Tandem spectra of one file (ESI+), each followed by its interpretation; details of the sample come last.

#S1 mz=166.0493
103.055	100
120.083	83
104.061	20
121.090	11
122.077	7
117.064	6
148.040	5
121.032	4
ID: Tentative composition C8H8NO3+. It comes off at 0.5 min.

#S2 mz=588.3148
462.268	100
337.251	74
227.144	35	C16H19O+
463.268	31
319.239	31	C24H31+
126.022	26	C2H8NO3S+
209.134	23
208.067	22
213.167	19	C13H25S+
338.250	18	C20H36NOS+
199.150	16	C12H23S+
227.179	12	C17H23+
211.147	10	C16H19+
320.242	9
214.169	9
228.149	8
185.134	8	C11H21S+
159.118	8	C9H19S+
352.148	7
157.099	7
241.197	7
464.267	7
ID: Tentative composition C29H50NO9S+. (p = 0.58). It comes off at 4.5 min.

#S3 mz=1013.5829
464.281	100
465.285	26
480.270	14
482.289	13
478.262	11
522.283	9
462.268	7
466.280	6
481.282	5
283.247	4	C18H35S+
483.301	4
504.273	3
479.252	3
523.275	3
500.308	3
486.270	3
201.166	2
460.247	2
339.266	2
500.277	2
478.207	2
498.278	2
ID: Tentative composition C52H89N2O13S2+. This ion alone may not settle the call. (p = 0.58). It comes off at 4.7 min.

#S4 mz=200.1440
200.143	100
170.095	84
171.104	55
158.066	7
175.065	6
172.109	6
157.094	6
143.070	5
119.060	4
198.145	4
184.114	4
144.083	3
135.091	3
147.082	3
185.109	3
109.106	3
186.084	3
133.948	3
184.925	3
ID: Formula candidates: C14H18N+ (score 0.83, explains 35%). Top candidate: [M+H]+ of C14H17N. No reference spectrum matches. It comes off at 4.8 min.

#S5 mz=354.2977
264.267	100	C18H34N+ (C3H6O3 lost)
265.272	23
252.268	17	C17H34N+
264.189	3
184.081	3
322.316	3
184.061	3
119.055	3
280.298	3
107.089	3
282.284	2
253.255	2
324.294	2
192.951	2
106.953	2
ID: Tentatively the lipid Cer 21:2;O2 (C21H39NO3, [M+H]+). (p = 0.52). It comes off at 6.3 min.

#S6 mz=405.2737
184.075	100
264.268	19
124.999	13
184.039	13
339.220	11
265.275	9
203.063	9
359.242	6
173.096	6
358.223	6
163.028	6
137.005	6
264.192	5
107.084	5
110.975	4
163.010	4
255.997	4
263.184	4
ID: Formula candidates: C23H37N2O4+ (score 0.48, explains 71%). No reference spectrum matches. It comes off at 6.8 min.

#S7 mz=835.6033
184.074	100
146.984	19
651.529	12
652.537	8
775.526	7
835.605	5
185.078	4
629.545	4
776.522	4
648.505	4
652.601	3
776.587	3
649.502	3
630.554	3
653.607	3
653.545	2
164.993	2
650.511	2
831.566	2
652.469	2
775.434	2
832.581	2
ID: Tentatively the lipid PC 40:6 (C48H84NO8P, [M+H]+). The selected precursor is its M+1 isotope peak. (p = 0.67). It comes off at 6.9 min.

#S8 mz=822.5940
184.074	100
146.984	35
639.534	10
763.521	10	C44H76O8P+ (C3H9N lost)
185.077	7
640.541	7
617.547	6	C40H73O4+
196.074	4
820.608	3
764.480	3
764.515	3
809.572	3
651.516	3
808.570	3
635.481	2
164.988	2
618.565	2
625.504	2
647.494	2
502.342	2
775.531	2
652.535	2
ID: Tentative composition C47H85NO8P+. It comes off at 7.4 min.

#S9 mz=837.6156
184.074	100
146.983	41
650.518	23
651.527	13
774.514	11
833.589	9
775.518	8
834.593	6
652.543	6
653.544	6
185.078	5
837.615	5	C47H86N2O8P+ (precursor)
777.540	5	C45H78O8P+ (C2H8N2 lost)
652.606	5
778.559	4
776.540	4
649.512	4
628.532	4
654.547	3
834.528	3
776.589	3
835.589	3
ID: Tentative composition C47H86N2O8P+. This ion alone may not settle the call. (p = 0.57). It comes off at 9.3 min.

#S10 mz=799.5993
184.074	100
146.983	20
782.564	17	C42H82NNaO8P+ (NH3 lost)
788.612	11
751.529	10
627.532	8
783.571	8
723.495	7
752.526	6
185.076	5
789.625	5
751.469	5
599.504	5
796.587	4
784.569	4
613.526	4
797.575	3
628.532	3
605.536	3
737.504	3
577.520	3
724.509	3
ID: Tentative composition C42H85N2NaO8P+. This ion alone may not settle the call. (p = 0.85). It comes off at 9.7 min.

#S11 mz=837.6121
146.984	100
184.074	82
650.515	29	C35H73NO7P+
653.552	24
651.521	22
777.512	20
226.951	18
652.601	14	C44H78NO2+
776.599	14
654.558	14
834.585	13
833.594	13
652.521	13
778.532	11	C44H77NO8P+ (C3H9N lost)
631.549	10
837.603	10	C47H86N2O8P+ (precursor)
774.517	9
430.902	8
775.516	8
628.534	8
650.438	7
778.476	7
ID: Tentative composition C47H86N2O8P+. It comes off at 11.3 min.

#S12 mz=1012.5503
810.595	100
811.600	48
751.533	22
146.984	22
808.595	16
752.529	9
627.535	9
627.512	9
605.562	9
810.443	8
809.580	8
812.610	7
628.534	6
226.954	6
878.584	6
812.572	5
879.597	5	C51H84NaO10+
625.511	4
811.451	4
749.492	4
810.396	3
750.516	3
ID: Tentative composition C53H84NNaO14P+. (p = 0.60). It comes off at 11.5 min.
Chance of each structure for C53H84NO14P [M+Na]+: Ridaforolimus, COC1CC2CCC(C)C(O)(O2)C(=O)C(=O)N2CCCCC2C(=O)OC(C(C)CC2CCC(OP(C)(C)=O)C(OC)C2)CC(=O)C(C)C=C(C)C(O)C(OC)C(=O)C(C)CC(C)C=CC=CC=C1C 0.47; something else 0.53

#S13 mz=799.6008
184.073	100	C5H15NO4P+
146.984	32
782.558	13
751.512	12
788.607	12
723.496	11
627.526	10
783.549	8
789.603	6
789.567	6
600.499	6	C38H66NO4+
577.512	6
599.491	6
796.582	6
605.543	6
752.519	5
146.957	5	C2N2O4P+
784.588	5
185.075	5
739.518	4
143.122	4
753.517	4
ID: Tentative composition C44H84N2O8P+. This ion alone may not settle the call. (p = 0.65). It comes off at 11.9 min.

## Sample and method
Source given for the study: animalia
Mass spectrometer: maXis
Preparation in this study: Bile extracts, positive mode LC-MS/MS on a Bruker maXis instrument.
Material: bile
Method: positive mode LC-MS/MS, maXis
Title: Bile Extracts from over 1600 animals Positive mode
Keywords: Bile Acids, Animals, Bile Salts
